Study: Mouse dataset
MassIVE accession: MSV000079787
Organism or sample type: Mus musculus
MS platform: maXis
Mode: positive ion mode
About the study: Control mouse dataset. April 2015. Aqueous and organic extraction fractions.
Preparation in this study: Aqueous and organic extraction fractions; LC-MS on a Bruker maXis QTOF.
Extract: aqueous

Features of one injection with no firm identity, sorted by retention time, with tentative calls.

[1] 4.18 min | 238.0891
91.0536 18 C7H7+
92.0578 12
96.0862 11
105.0697 24 C8H9+
107.0480 12 C7H7O+
107.0847 60 C8H11+
115.0245 11
119.0851 21 C9H11+
122.9651 12
131.0910 11
134.0959 100 C9H12N+
143.0105 11
144.0797 19 C10H10N+
145.0868 48 C10H11N+•
145.1246 11
146.0957 53 C10H12N+
149.0410 23 C9H9S+
151.0532 42 C12H7+
153.0411 12
156.0795 13 C11H10N+
158.0925 23
160.9884 11
175.0598 23
192.0835 26 C11H14NS+
195.0199 11
217.0020 11
221.8842 11
238.0885 27 precursor
Likely formula C12H15NO2S ([M+H]+, ion C12H16NO2S+). Class: Carboxylic acids and derivatives. (p = 0.90).
Ranked candidates for C12H15NO2S [M+H]+: 2-(3,4-dimethylphenyl)-1,3-thiazolidine-4-carboxylic acid, Cc1ccc(C2NC(C(=O)O)CS2)cc1C 0.15 | 2-(3,5-dimethylphenyl)-1,3-thiazolidine-4-carboxylic acid, Cc1cc(C)cc(C2NC(C(=O)O)CS2)c1 0.15 | none of these 0.70

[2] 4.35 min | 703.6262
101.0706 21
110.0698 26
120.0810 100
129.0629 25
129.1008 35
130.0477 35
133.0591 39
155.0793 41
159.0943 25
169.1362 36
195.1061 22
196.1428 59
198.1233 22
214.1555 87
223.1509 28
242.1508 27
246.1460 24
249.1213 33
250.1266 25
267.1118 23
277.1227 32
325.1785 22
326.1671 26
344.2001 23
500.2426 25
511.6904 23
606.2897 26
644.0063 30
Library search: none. No confident formula. Low-mass fragments fit 101.0706 C4H9N2O+.

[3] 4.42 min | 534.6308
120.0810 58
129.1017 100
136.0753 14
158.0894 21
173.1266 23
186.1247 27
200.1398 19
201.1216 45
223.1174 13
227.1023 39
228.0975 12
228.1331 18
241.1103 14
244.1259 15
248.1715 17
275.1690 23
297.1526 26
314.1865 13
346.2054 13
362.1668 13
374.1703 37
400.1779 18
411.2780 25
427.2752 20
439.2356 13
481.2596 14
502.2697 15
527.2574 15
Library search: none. No confident formula.

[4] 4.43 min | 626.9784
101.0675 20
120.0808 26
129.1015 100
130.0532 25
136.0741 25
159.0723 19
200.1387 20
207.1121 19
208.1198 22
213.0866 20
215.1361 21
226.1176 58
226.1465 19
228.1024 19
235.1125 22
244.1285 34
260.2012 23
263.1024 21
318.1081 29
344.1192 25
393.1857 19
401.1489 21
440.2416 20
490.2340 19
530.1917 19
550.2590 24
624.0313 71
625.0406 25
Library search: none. No confident formula.

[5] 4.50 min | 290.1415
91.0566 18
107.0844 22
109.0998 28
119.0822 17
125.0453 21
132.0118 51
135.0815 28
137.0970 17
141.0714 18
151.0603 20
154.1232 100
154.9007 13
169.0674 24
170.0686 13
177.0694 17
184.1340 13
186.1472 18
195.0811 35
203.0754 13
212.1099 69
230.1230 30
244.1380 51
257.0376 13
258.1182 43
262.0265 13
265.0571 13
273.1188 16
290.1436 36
Ion formula probably C13H24NO4S+. This scan alone may not settle the call.

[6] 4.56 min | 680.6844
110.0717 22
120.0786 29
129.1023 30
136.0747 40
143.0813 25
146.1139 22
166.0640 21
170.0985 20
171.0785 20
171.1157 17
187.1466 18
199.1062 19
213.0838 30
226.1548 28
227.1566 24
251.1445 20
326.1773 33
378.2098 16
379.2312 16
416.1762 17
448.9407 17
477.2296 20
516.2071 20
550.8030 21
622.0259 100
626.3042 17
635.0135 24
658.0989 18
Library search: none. No confident formula. Low-mass fragments fit 171.1157 C13H15+.

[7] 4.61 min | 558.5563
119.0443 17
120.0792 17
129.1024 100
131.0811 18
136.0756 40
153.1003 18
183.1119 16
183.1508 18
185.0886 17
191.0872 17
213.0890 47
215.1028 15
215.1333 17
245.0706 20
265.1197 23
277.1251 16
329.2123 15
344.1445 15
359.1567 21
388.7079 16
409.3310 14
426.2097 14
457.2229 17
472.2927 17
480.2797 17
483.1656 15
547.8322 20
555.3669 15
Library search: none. No confident formula. Low-mass fragments fit 136.0756 C8H10NO+. Possible markers: 136.0756 (tyrosine immonium).

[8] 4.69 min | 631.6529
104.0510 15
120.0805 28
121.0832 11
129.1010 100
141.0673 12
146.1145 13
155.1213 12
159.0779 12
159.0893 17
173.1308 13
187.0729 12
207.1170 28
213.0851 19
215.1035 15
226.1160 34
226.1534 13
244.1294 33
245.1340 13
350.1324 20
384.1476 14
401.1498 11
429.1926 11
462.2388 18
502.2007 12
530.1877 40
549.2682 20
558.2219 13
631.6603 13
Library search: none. No confident formula.

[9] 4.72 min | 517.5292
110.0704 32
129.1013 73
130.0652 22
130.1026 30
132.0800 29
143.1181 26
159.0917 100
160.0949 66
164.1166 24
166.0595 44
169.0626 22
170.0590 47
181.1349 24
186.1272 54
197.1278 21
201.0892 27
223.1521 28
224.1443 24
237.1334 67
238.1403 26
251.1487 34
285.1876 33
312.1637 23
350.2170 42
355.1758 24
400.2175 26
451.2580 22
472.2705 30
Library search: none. No confident formula. Low-mass fragments fit 143.1181 C7H15N2O+, 132.0800 C9H10N+, 130.0652 C9H8N+. Possible markers: 130.0652 (indole methylene).

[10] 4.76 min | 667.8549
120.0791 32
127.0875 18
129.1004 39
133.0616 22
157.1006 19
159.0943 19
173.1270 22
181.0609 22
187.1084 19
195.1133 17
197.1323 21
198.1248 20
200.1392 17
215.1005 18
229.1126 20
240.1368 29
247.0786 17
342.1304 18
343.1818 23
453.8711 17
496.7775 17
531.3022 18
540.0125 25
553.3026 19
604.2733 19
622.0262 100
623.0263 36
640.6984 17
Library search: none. No confident formula. Low-mass fragments fit 157.1006 C12H13+.

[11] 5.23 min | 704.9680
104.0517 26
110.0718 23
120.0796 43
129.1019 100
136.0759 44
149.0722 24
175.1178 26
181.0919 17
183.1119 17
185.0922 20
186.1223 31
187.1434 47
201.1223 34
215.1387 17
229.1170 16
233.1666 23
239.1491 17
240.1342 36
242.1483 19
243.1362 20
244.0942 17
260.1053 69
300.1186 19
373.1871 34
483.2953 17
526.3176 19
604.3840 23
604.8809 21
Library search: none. No confident formula. Low-mass fragments fit 136.0759 C8H10NO+. Possible markers: 136.0759 (tyrosine immonium).

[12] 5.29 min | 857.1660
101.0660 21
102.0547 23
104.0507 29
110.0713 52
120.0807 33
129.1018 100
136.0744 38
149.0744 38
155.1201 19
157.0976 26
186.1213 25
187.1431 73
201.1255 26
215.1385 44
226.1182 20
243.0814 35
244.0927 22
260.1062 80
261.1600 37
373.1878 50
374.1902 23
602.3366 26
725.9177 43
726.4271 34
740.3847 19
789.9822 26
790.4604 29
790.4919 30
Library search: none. No confident formula. Low-mass fragments fit 102.0547 C4H8NO2+.

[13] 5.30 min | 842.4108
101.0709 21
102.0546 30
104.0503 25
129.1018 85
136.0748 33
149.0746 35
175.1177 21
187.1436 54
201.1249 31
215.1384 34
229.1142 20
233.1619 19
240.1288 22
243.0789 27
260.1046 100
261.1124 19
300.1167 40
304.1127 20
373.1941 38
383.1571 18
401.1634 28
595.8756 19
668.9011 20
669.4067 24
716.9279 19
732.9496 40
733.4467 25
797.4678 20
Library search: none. No confident formula. Low-mass fragments fit 102.0546 C4H8NO2+, 101.0709 C4H9N2O+.

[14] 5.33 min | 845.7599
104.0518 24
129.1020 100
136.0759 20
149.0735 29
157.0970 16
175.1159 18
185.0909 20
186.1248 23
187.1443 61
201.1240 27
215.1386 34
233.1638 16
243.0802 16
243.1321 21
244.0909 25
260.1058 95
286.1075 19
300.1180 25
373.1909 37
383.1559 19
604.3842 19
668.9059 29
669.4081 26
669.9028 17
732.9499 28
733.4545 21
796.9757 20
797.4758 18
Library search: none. No confident formula. Low-mass fragments fit 136.0759 C8H10NO+. Possible markers: 136.0759 (tyrosine immonium).

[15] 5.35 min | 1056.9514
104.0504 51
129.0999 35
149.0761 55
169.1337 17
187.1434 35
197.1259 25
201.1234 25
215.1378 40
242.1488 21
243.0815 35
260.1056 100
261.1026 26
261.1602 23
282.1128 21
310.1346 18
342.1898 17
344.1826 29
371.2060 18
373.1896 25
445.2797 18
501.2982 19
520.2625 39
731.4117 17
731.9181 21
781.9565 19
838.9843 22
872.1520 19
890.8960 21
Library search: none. No confident formula. Low-mass fragments fit 169.1337 C9H17N2O+.

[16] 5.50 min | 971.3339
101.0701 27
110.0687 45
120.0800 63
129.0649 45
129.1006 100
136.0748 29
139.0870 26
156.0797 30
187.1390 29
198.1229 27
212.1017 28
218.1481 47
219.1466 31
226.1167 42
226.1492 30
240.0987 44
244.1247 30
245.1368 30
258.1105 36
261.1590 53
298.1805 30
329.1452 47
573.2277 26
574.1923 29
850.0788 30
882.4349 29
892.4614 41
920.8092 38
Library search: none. No confident formula. Low-mass fragments fit 156.0797 C11H10N+, 101.0701 C4H9N2O+.

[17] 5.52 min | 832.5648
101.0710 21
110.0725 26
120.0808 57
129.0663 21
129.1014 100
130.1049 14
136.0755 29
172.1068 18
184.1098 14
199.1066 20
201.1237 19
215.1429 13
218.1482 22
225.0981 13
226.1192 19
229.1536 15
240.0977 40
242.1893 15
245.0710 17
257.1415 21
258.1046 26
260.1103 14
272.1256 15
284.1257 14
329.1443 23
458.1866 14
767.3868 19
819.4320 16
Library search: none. No confident formula. Low-mass fragments fit 136.0755 C8H10NO+, 101.0710 C4H9N2O+. Possible markers: 136.0755 (tyrosine immonium).

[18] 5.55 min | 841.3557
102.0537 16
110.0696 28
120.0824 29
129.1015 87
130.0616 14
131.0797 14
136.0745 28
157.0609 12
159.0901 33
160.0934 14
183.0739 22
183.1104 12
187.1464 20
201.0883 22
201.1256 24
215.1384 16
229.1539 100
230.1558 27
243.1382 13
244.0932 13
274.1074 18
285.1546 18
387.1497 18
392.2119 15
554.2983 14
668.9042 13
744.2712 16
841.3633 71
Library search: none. No confident formula. Low-mass fragments fit 131.0797 C5H11N2O2+, 102.0537 C4H8NO2+.

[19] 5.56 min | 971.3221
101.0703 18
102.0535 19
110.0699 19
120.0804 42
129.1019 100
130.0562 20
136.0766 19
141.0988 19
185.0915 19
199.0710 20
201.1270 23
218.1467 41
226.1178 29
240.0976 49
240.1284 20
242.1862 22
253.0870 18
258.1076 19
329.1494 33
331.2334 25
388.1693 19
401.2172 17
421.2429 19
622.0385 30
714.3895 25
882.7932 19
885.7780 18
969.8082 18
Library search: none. No confident formula. Low-mass fragments fit 102.0535 C4H8NO2+, 101.0703 C4H9N2O+.
